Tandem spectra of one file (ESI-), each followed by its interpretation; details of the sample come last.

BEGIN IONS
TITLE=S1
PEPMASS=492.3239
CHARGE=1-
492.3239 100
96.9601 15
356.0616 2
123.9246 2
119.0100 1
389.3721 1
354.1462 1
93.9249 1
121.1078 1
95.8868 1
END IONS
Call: Likely CCC(C=CC(C)C1CCC2C3CC=C4CC(OS(=O)(=O)O)CCC4(C)C3CCC12C)C(C)C or a close isomer (C29H48O4S, [M-H]-). The selected precursor is its M+1 isotope peak. (p = 0.75). tR 6.9 min. CE 30.

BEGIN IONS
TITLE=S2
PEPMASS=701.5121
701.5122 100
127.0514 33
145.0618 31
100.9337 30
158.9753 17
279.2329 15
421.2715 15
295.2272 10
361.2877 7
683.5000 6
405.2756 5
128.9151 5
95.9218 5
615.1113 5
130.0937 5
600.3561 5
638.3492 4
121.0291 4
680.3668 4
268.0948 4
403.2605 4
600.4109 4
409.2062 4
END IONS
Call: Neutral losses: H2O to 683.5000. tR 6.9 min. CE 30.

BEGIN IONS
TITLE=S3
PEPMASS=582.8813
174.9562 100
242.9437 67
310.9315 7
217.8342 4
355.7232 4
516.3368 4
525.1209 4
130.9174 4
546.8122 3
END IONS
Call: Reads as inorganic or metal-containing ion. (p = 0.80). tR 6.7 min. CE 30.

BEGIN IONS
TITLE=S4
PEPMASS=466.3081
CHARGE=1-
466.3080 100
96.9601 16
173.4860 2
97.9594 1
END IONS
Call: Likely formula C27H46O4S ([M-H]-, ion C27H45O4S-). The selected precursor is its M+1 isotope peak. (p = 0.77). tR 6.7 min. CE 30.

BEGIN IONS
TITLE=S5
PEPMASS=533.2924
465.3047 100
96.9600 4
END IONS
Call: Likely formula C27H46O4S ([M-H+HCOONa]-, ion C28H46NaO6S-). Likely class: Steroids and steroid derivatives. Another ion of the same compound would help confirm this. (p = 0.84). tR 6.7 min. CE 30.

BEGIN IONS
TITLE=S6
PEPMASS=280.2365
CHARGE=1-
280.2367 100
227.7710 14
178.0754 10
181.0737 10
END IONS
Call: Ion formula probably C18H31O2-. The selected precursor is its M+1 isotope peak. tR 6.8 min. CE 30.

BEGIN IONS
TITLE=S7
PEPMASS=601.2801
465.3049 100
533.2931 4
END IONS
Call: Candidate ion formulas, none certain: C28H45N2O10S- (68% of fragment height). tR 6.8 min. CE 30.

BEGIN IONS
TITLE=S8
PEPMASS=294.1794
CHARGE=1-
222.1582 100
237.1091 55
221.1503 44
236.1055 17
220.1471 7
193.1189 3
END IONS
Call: Ion formula C17H25O4-; adduct and structure open. The selected precursor is its M+1 isotope peak. tR 6.9 min. CE 30.

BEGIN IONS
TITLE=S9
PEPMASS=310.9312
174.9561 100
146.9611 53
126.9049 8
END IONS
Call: Reads as inorganic or metal-containing ion. A better scan would help confirm this. (p = 0.78) The spectrum may be mixed. tR 6.9 min. CE 30.

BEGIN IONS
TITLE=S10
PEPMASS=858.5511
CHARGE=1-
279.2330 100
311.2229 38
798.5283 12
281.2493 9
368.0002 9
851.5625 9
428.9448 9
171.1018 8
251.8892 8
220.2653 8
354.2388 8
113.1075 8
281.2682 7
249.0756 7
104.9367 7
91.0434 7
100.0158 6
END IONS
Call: A weak lead: PC 36:4;O2, C44H80NO10P, [M+HCOO]-. (p = 0.80). tR 6.7 min. CE 30.
Annotated peaks: 798.5283 C43H77NO10P- (C2H4O2 lost); 311.2229 C18H31O4-; 281.2493 C18H33O2-; 279.2330 C18H31O2-; 249.0756 C6H18O8P-

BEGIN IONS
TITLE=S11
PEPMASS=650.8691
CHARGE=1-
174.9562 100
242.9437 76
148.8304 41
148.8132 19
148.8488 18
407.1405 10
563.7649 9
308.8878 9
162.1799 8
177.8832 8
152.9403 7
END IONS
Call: Reads as inorganic or metal-containing ion. (p = 0.80). tR 6.9 min. CE 30.

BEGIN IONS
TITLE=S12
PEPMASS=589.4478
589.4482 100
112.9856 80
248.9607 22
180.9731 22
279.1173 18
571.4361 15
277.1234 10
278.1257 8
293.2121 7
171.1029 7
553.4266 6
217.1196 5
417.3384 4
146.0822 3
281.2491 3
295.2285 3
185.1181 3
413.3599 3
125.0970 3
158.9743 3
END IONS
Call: Ion formula probably C36H61O6-. Another ion of the same compound would help confirm this. The spectrum may be mixed. tR 6.7 min. CE 30.

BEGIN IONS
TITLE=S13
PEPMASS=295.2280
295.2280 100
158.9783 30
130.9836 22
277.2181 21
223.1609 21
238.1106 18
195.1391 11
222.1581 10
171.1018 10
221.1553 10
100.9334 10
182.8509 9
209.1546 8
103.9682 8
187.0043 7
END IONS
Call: Ion formula C18H31O3-; adduct and structure open. tR 6.9 min. CE 30.

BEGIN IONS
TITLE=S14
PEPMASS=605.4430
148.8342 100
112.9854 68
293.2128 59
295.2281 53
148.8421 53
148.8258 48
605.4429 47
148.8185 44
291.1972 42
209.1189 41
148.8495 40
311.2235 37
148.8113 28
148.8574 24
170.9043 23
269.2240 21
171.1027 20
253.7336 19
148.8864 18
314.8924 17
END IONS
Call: Ion formula probably C36H61O7-. A better scan would help confirm this. Much of the strong signal is not assigned to this ion. The spectrum may be mixed. tR 6.7 min. CE 30.

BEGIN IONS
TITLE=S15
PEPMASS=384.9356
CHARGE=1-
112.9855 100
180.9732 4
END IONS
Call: Probably not a sample metabolite as such: salt cluster ion, C6O6F9Na2-. (p = 0.96). tR 6.8 min. CE 30.

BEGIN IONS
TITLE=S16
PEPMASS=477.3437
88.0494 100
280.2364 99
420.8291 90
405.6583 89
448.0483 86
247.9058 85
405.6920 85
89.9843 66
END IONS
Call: Ion formula probably C25H49O8-. A better scan would help confirm this. Much of the strong signal is not assigned to this ion. tR 6.8 min. CE 30.

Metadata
Organism: Helicoverpa armigera
MS platform: Thermo Fusion Tribrid Orbitrap
Sample metadata: method: negative mode; medium: artificial diet; treatment: artificial diet with rCanPI-7 protease inhibitor; time: mid response (12-24 h); material: whole larvae; sample source: Mid
Dataset: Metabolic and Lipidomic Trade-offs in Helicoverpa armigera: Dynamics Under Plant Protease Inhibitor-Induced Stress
